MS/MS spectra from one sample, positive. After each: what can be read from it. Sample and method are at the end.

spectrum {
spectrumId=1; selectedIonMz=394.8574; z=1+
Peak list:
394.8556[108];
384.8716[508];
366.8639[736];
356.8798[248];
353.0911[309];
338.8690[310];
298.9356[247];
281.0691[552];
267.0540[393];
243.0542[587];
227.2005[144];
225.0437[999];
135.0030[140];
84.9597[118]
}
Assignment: Reads as inorganic or metal-containing ion. A better scan would help confirm this. Observed at 4.6 min.

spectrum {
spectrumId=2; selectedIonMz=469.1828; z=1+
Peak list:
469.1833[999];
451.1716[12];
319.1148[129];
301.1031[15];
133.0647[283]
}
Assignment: Best ion formula, uncertain: C24H30NaO8+. Observed at 4.7 min.
Peak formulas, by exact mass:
- 469.1833 C24H30NaO8+ precursor
- 451.1716 C24H28NaO7+ loss of H2O
- 319.1148 C15H20NaO6+
- 133.0647 C9H9O+

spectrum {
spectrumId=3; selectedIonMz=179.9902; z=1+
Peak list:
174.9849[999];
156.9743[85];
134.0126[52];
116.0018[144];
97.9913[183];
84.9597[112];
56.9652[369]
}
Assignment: Reads as calcium adduct ion (CaC5H6N3S+). Observed at 4.7 min.

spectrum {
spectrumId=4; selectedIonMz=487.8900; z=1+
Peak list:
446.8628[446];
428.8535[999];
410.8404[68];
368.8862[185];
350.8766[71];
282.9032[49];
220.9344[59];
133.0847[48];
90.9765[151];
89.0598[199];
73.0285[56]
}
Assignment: Reads as inorganic or metal-containing ion. Observed at 4.7 min.

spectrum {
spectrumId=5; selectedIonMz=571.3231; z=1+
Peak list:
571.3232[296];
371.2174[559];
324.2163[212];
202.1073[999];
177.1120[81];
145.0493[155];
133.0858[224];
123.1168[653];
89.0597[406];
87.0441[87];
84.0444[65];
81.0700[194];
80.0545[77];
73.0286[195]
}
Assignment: Low-mass fragments fit 123.1168 C9H15+, 89.0597 C4H9O2+, 87.0441 C4H7O2+, 84.0444 C4H6NO+, 81.0700 C6H9+, 73.0286 C3H5O2+. Often a marker: 89.0597 (polyethylene glycol unit); isomers are possible. Formula candidates: C28H47N2O10+, score 0.22. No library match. Observed at 4.7 min.

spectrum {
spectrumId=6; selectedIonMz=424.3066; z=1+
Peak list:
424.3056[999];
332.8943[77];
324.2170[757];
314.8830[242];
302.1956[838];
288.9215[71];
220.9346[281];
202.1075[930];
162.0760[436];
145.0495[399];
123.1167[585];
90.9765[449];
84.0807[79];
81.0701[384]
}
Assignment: Best ion formula, uncertain: C24H42NO5+. A better scan would help confirm this. Observed at 4.7 min.
Peak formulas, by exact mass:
- 424.3056 C24H42NO5+ precursor
- 324.2170 C18H30NO4+
- 302.1956 C15H28NO5+
- 202.1075 C9H16NO4+
- 162.0760 C6H12NO4+
- 145.0495 C6H9O4+
- 123.1167 C9H15+
- 81.0701 C6H9+

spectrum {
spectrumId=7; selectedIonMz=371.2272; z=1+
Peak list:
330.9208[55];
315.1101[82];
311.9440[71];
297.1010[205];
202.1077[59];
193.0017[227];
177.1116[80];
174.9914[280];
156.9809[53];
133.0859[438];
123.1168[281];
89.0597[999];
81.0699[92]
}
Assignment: Best ion formula, uncertain: C16H35O9+. Observed at 4.7 min.
Peak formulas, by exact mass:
- 177.1116 C8H17O4+
- 133.0859 C6H13O3+
- 123.1168 C9H15+
- 89.0597 C4H9O2+
- 81.0699 C6H9+

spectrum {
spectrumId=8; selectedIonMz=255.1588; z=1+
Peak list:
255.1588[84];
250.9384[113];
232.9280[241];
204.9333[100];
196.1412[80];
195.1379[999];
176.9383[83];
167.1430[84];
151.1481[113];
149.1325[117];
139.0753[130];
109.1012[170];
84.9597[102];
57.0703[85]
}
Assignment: C14H23O4+; most likely C14H22O4 as [M+H]+. No structure assigned. Observed at 4.7 min.
Peak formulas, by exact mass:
- 255.1588 C14H23O4+ precursor
- 195.1379 C12H19O2+ loss of C2H4O2
- 167.1430 C11H19O+ loss of C3H4O3
- 151.1481 C11H19+
- 149.1325 C11H17+
- 139.0753 C8H11O2+
- 109.1012 C8H13+
- 57.0703 C4H9+

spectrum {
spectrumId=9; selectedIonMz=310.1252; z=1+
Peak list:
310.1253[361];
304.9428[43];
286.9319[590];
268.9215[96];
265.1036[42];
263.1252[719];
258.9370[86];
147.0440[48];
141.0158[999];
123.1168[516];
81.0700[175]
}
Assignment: Best ion formula, uncertain: C13H21NNaO6+. Observed at 4.7 min.
Peak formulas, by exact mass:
- 310.1253 C13H21NNaO6+ precursor
- 265.1036 C12H18NaO5+ loss of CH3NO
- 147.0440 C9H7O2+
- 141.0158 C4H6NaO4+
- 123.1168 C9H15+
- 81.0700 C6H9+

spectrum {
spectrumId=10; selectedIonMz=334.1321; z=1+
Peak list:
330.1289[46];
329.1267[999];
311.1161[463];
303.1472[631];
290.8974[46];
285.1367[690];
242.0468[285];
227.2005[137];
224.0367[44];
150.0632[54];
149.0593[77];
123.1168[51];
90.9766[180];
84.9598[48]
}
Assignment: Reads as metal adduct ion. Observed at 4.7 min.

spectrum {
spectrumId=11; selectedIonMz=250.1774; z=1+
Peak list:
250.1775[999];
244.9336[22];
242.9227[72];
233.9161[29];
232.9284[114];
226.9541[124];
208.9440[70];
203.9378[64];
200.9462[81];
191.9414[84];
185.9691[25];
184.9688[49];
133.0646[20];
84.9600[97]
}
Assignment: Reads as inorganic or metal-containing ion. Observed at 4.7 min.

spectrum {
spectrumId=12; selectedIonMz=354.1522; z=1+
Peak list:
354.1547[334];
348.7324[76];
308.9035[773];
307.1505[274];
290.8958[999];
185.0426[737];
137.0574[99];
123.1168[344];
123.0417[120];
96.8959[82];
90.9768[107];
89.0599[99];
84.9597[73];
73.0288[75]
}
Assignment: Low-mass fragments fit 123.1168 C9H15+, 89.0599 C4H9O2+, 73.0288 C3H5O2+. Formula: undetermined. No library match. Observed at 4.8 min.

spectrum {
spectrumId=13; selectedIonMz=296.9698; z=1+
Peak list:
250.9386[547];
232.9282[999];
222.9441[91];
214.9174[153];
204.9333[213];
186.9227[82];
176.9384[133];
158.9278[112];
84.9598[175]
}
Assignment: Reads as inorganic or metal-containing ion. Observed at 4.8 min.

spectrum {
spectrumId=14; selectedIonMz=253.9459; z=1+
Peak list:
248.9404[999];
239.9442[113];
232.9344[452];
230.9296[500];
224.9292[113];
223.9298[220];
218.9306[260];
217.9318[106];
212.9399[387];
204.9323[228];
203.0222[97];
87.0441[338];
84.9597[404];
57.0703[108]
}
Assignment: Reads as inorganic or metal-containing ion. Observed at 4.8 min.

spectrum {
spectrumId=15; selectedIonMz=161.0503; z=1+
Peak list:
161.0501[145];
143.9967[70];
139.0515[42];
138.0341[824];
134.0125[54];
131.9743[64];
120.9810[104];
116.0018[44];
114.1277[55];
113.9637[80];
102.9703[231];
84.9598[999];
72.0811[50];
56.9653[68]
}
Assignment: Formula: undetermined. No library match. Observed at 4.8 min.

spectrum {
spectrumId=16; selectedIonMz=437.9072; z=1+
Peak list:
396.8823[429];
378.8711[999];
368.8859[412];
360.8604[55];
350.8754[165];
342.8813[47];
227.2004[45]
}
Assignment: Reads as inorganic or metal-containing ion. Observed at 4.8 min.

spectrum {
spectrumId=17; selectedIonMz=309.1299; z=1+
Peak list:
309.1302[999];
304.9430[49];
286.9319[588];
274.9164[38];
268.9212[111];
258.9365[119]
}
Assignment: Best ion formula, uncertain: C14H22NaO6+. This ion alone may not settle the call. Observed at 4.8 min.

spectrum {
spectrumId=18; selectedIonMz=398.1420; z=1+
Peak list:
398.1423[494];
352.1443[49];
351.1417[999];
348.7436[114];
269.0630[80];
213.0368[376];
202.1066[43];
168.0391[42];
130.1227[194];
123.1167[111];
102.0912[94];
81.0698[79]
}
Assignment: Low-mass fragments fit 130.1227 C7H16NO+, 123.1167 C9H15+, 81.0698 C6H9+. Formula candidates: C22H24NO4S+, score 0.38; C16H25NNaO9+, score 0.19. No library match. Observed at 4.8 min.

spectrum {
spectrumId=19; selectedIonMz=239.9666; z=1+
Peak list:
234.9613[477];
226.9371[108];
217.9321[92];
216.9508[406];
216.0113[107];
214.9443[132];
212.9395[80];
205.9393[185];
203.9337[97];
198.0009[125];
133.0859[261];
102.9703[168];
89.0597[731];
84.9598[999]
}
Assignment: Reads as calcium adduct ion (CaC3H6NO9+). Observed at 4.9 min.

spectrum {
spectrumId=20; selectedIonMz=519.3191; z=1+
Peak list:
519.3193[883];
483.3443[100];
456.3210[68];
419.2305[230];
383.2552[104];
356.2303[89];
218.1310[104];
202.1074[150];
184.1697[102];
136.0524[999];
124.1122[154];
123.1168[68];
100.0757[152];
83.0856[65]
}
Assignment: Low-mass fragments fit 124.1122 C8H14N+, 123.1168 C9H15+, 100.0757 C5H10NO+, 83.0856 C6H11+. Formula candidates: C25H48N2O7P+, score 0.11. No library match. Observed at 4.9 min.

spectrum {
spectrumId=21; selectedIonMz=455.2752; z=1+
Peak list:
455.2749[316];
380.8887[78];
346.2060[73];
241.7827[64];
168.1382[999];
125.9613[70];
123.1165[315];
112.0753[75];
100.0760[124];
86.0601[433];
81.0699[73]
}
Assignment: Best ion formula, uncertain: C26H40NaO5+. This ion alone may not settle the call. Some main peaks are unassigned, so the spectrum may be mixed. Observed at 4.9 min.

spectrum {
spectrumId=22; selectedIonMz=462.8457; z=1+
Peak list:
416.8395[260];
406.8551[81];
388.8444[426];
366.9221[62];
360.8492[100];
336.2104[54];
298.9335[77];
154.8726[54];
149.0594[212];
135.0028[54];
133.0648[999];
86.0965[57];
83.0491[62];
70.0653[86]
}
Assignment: Reads as inorganic or metal-containing ion. Observed at 4.9 min.

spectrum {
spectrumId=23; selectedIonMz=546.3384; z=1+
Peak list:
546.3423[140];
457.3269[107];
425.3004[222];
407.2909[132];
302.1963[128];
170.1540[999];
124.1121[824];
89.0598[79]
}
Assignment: Low-mass fragments fit 170.1540 C10H20NO+, 124.1121 C8H14N+, 89.0598 C4H9O2+. Formula candidates: C26H48N3O9+, score 0.14. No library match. Observed at 4.9 min.

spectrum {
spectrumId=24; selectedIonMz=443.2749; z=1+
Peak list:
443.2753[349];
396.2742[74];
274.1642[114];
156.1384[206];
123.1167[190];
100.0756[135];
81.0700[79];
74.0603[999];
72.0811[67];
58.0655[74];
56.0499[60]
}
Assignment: C22H39N2O7+; most likely C22H38N2O7 as [M+H]+. No structure assigned. Observed at 4.9 min.
Peak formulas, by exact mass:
- 443.2753 C22H39N2O7+ precursor
- 274.1642 C13H24NO5+
- 156.1384 C9H18NO+
- 123.1167 C9H15+
- 100.0756 C5H10NO+
- 81.0700 C6H9+
- 74.0603 C3H8NO+
- 72.0811 C4H10N+
- 58.0655 C3H8N+
- 56.0499 C3H6N+

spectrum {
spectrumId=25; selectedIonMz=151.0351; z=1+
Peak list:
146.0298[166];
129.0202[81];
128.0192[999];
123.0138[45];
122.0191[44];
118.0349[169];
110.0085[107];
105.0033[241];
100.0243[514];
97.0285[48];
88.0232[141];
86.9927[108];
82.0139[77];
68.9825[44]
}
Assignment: Reads as magnesium adduct ion (MgC5H7N2O2+). Observed at 4.9 min.

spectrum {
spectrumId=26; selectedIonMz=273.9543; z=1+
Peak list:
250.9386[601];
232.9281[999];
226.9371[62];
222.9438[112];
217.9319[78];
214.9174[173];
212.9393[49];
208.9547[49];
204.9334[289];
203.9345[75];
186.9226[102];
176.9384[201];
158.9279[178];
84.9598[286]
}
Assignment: Reads as inorganic or metal-containing ion. Observed at 4.9 min.

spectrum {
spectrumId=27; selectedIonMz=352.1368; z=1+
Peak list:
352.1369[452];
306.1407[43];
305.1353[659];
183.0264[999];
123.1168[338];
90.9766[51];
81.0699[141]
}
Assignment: Low-mass fragments fit 123.1168 C9H15+, 81.0699 C6H9+. Formula candidates: C15H23NNaO7+, score 0.13. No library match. Observed at 4.9 min.

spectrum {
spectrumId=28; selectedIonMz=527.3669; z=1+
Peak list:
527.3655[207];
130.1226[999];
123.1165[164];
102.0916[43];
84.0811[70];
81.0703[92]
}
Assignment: Low-mass fragments fit 130.1226 C7H16NO+, 123.1165 C9H15+, 84.0811 C5H10N+, 81.0703 C6H9+. Formula candidates: C28H51N2O7+, score 0.18. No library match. Observed at 4.9 min.

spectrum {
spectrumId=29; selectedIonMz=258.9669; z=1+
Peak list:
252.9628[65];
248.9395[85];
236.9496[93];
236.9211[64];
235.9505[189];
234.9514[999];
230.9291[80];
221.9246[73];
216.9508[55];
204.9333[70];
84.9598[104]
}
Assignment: Reads as inorganic or metal-containing ion. Observed at 4.9 min.

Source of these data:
MS platform: Q Exactive
Study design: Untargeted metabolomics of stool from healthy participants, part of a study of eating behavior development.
Run type: blank
Method: C18 RP-UHPLC, Q Exactive, positive mode
Dataset: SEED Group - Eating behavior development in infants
